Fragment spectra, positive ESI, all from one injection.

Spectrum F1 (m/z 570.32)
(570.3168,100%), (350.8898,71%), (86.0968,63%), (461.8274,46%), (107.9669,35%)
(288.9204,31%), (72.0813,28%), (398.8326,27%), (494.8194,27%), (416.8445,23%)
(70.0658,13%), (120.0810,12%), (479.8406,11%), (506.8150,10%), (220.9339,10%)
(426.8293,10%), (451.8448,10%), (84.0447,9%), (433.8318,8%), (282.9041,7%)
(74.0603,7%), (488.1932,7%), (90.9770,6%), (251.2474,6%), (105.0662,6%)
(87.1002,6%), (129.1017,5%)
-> By mass alone: 120.0810 C8H10N+, 105.0662 C3H9N2O2+, 86.0968 C5H12N+, 84.0447 C4H6NO+, 74.0603 C3H8NO+, 72.0813 C4H10N+, 70.0658 C4H8N+. Possible markers: 120.0810 (phenylalanine immonium), 86.0968 (leucine or isoleucine immonium), 70.0658 (proline immonium). Observed at 10.1 min.

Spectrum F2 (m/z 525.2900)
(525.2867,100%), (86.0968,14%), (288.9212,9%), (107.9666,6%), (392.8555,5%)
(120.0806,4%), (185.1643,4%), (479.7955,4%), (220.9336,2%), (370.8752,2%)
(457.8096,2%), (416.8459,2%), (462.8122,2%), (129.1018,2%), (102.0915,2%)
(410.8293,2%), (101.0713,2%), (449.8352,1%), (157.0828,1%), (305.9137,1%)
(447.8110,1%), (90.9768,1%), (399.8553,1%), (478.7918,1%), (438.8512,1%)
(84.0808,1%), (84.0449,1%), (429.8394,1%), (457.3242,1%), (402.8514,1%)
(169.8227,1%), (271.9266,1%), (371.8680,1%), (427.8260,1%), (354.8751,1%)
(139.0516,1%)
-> By mass alone: 120.0806 C8H10N+, 102.0915 C5H12NO+, 101.0713 C4H9N2O+, 86.0968 C5H12N+, 84.0808 C5H10N+, 84.0449 C4H6NO+. Possible markers: 120.0806 (phenylalanine immonium), 86.0968 (leucine or isoleucine immonium). Observed at 9.4 min.

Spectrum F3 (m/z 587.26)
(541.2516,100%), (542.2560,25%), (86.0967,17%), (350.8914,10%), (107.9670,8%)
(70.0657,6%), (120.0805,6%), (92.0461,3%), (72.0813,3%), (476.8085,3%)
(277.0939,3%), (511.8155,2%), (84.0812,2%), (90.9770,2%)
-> By mass alone: 120.0805 C8H10N+, 86.0967 C5H12N+, 70.0657 C4H8N+. Possible markers: 86.0967 (leucine or isoleucine immonium). Observed at 9.5 min.

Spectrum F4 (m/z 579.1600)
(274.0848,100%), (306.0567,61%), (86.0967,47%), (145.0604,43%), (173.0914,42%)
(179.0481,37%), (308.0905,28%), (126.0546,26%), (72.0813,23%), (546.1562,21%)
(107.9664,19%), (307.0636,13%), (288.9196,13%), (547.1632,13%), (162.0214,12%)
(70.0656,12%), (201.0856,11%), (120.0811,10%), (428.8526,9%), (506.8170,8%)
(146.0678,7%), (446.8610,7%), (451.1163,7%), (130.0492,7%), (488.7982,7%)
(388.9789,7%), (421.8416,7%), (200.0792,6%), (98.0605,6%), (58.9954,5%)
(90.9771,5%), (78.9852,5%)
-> By mass alone: 145.0604 C5H9N2O3+, 120.0811 C8H10N+, 98.0605 C5H8NO+, 86.0967 C5H12N+, 72.0813 C4H10N+, 70.0656 C4H8N+. Possible markers: 86.0967 (leucine or isoleucine immonium). Observed at 9.9 min.

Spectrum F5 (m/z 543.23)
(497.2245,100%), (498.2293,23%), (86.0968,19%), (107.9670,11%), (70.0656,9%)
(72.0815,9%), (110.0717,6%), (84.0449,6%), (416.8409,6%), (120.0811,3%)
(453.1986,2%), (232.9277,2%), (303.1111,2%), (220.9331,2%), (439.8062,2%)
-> By mass alone: 110.0717 C5H8N3+, 86.0968 C5H12N+, 84.0449 C4H6NO+, 72.0815 C4H10N+, 70.0656 C4H8N+. Possible markers: 86.0968 (leucine or isoleucine immonium). Observed at 9.4 min.

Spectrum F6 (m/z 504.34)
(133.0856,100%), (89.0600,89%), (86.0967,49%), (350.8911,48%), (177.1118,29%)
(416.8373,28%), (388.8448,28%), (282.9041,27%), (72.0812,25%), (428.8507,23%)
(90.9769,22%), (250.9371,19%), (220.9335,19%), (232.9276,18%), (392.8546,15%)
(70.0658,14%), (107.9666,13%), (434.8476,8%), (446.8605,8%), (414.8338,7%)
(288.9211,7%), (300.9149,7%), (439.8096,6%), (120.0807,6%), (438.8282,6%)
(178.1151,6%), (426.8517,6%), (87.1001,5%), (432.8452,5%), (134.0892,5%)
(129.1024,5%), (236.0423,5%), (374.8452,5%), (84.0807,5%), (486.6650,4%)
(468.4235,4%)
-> By mass alone: 120.0807 C8H10N+, 89.0600 C4H9O2+, 86.0967 C5H12N+, 72.0812 C4H10N+, 70.0658 C4H8N+. Possible markers: 89.0600 (polyethylene glycol unit), 86.0967 (leucine or isoleucine immonium). Observed at 9.4 min.

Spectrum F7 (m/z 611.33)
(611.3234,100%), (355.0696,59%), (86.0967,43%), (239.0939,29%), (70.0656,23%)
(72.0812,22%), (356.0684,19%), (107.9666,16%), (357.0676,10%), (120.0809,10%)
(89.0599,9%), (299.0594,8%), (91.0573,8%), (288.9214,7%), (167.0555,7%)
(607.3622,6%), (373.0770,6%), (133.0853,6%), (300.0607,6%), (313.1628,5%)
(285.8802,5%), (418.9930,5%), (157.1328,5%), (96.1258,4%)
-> By mass alone: 120.0809 C8H10N+, 89.0599 C4H9O2+, 86.0967 C5H12N+, 72.0812 C4H10N+, 70.0656 C4H8N+. Possible markers: 120.0809 (phenylalanine immonium), 86.0967 (leucine or isoleucine immonium), 70.0656 (proline immonium). Observed at 10.1 min.

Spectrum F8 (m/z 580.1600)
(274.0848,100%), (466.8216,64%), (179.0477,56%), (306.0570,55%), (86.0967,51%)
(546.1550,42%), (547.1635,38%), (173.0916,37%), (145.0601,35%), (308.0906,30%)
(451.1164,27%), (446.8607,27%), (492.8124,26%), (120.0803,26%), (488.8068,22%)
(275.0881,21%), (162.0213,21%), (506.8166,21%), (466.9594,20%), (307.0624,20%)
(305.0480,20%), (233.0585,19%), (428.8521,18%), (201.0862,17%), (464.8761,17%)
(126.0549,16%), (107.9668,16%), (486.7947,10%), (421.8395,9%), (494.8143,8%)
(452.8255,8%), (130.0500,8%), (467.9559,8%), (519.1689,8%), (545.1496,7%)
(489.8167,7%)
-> By mass alone: 130.0500 C5H8NO3+, 86.0967 C5H12N+. Possible markers: 86.0967 (leucine or isoleucine immonium). Observed at 10.0 min.

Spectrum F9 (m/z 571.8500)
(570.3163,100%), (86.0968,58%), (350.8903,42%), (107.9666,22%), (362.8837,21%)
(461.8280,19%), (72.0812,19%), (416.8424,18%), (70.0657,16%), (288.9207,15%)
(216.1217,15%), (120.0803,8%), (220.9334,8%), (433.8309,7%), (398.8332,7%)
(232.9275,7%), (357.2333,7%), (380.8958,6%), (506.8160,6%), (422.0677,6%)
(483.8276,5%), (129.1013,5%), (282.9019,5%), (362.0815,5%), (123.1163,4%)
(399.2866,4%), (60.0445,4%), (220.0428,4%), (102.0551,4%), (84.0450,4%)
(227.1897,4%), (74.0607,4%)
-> By mass alone: 120.0803 C8H10N+, 86.0968 C5H12N+, 72.0812 C4H10N+, 70.0657 C4H8N+. Possible markers: 86.0968 (leucine or isoleucine immonium), 70.0657 (proline immonium). Observed at 9.8 min.

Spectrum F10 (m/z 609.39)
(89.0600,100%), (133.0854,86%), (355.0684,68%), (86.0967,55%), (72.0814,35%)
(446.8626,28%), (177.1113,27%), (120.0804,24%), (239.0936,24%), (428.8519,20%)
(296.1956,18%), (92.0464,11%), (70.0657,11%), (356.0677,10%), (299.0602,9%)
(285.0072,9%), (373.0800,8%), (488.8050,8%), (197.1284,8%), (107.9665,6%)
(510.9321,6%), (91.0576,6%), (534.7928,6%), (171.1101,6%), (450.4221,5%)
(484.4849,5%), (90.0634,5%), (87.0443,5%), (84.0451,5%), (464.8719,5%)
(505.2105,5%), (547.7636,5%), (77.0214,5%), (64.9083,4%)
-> Tentative composition C26H58NO14+. The selected precursor is its M+1 isotope peak. Estimated probability 0.82. Observed at 9.8 min.

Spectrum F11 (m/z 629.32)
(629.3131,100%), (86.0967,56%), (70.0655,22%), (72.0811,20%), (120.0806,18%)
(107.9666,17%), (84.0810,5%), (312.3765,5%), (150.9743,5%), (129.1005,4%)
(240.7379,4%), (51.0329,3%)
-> By mass alone: 120.0806 C8H10N+, 86.0967 C5H12N+, 84.0810 C5H10N+, 72.0811 C4H10N+, 70.0655 C4H8N+. Possible markers: 120.0806 (phenylalanine immonium), 86.0967 (leucine or isoleucine immonium), 70.0655 (proline immonium). Observed at 9.7 min.

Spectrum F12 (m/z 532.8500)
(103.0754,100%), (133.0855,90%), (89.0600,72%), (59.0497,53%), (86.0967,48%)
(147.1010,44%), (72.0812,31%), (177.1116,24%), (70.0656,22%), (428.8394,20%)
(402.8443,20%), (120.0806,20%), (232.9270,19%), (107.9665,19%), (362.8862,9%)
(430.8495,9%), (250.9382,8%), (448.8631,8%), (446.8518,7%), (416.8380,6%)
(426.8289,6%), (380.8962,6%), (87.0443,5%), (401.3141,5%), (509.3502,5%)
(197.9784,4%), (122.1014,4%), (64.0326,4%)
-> By mass alone: 120.0806 C8H10N+, 89.0600 C4H9O2+, 87.0443 C4H7O2+, 86.0967 C5H12N+, 72.0812 C4H10N+, 70.0656 C4H8N+, 59.0497 C3H7O+. Possible markers: 120.0806 (phenylalanine immonium), 89.0600 (polyethylene glycol unit), 86.0967 (leucine or isoleucine immonium). Observed at 10.0 min.

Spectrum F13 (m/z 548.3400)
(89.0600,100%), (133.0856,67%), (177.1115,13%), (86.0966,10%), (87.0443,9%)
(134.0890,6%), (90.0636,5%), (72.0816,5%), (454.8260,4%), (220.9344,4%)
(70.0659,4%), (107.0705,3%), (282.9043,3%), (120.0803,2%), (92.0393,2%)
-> By mass alone: 89.0600 C4H9O2+, 87.0443 C4H7O2+, 86.0966 C5H12N+. Possible markers: 89.0600 (polyethylene glycol unit). Observed at 9.6 min.

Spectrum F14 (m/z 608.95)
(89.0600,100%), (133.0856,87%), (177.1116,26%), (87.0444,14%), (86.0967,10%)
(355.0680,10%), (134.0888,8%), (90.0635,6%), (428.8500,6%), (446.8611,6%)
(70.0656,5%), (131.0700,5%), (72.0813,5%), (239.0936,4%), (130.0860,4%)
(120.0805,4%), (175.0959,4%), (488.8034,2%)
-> By mass alone: 89.0600 C4H9O2+, 87.0444 C4H7O2+, 86.0967 C5H12N+, 72.0813 C4H10N+, 70.0656 C4H8N+. Possible markers: 89.0600 (polyethylene glycol unit). Observed at 9.7 min.

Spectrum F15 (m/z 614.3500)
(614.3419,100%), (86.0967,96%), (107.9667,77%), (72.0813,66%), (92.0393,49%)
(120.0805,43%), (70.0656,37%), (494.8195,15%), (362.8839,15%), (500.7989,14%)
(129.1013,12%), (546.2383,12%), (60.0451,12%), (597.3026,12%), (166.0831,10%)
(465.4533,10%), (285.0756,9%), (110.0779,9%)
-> By mass alone: 120.0805 C8H10N+, 86.0967 C5H12N+, 72.0813 C4H10N+, 70.0656 C4H8N+, 60.0451 C2H6NO+. Possible markers: 120.0805 (phenylalanine immonium), 86.0967 (leucine or isoleucine immonium), 70.0656 (proline immonium). Observed at 10.1 min.

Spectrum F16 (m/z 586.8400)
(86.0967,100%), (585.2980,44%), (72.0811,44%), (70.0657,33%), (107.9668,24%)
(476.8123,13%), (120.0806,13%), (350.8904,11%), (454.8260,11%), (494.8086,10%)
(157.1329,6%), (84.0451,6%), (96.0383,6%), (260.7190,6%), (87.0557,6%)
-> By mass alone: 120.0806 C8H10N+, 87.0557 C3H7N2O+, 86.0967 C5H12N+, 84.0451 C4H6NO+, 72.0811 C4H10N+, 70.0657 C4H8N+. Possible markers: 86.0967 (leucine or isoleucine immonium), 70.0657 (proline immonium). Observed at 9.4 min.

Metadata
Organism: Nostoc punctiforme
Instrument: Q Exactive
Preparation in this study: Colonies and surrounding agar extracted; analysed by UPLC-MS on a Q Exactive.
This injection: strain: ATCC 29133 (PCC 73102); extract: colony and surrounding agar; genotype: pks2 knockout
Project: Nostoc punctiforme ATCC 29133
